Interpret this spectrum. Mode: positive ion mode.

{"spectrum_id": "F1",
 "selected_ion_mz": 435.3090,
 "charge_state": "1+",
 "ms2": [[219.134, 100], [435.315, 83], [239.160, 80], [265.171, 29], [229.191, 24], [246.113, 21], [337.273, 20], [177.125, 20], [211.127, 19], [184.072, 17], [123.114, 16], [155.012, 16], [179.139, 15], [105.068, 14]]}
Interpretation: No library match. Formula: undetermined.

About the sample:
Organism or sample type: Homo sapiens
Acquired on: 6545 Q-TOF LC/MS
Study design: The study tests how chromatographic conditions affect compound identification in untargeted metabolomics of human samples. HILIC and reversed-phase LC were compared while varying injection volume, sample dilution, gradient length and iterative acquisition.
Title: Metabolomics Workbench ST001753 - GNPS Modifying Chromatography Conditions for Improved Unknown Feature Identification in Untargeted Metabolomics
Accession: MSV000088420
